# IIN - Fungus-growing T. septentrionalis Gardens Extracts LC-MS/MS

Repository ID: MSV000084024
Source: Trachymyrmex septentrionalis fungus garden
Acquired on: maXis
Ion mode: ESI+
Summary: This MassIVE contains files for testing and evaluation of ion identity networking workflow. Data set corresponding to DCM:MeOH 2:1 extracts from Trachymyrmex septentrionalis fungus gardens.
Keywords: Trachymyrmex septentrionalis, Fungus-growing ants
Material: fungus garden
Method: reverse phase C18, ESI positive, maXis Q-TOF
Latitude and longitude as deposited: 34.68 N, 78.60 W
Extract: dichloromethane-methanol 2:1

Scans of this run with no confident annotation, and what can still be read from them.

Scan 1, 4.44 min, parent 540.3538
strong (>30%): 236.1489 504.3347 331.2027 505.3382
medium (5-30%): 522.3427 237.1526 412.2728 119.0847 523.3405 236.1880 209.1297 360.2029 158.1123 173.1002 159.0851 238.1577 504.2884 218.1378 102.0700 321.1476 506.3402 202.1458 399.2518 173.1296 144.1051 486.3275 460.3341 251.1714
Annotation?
Tentative composition C29H50NO8+.
Assigned peaks: 119.0847 C9H11+; 218.1378 C10H20NO4+; 236.1489 C10H22NO5+; 360.2029 C17H30NO7+; 504.3347 C29H46NO6+; 522.3427 C29H48NO7+

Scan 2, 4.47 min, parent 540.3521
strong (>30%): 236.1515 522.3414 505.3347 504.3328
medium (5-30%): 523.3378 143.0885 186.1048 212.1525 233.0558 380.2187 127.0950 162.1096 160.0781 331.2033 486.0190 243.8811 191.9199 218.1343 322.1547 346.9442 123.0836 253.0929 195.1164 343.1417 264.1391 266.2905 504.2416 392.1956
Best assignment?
Tentative composition C29H50NO8+. Much of the strong signal is not assigned to this ion.

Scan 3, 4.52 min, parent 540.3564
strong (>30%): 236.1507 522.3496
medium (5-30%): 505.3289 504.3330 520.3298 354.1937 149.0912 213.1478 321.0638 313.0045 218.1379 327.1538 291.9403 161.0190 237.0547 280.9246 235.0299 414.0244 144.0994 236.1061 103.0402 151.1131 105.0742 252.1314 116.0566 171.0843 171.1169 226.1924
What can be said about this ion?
Neutral losses: 2 H2O to 504.3330. Low-mass fragments fit 171.1169 C13H15+, 149.0912 C5H13N2O3+.
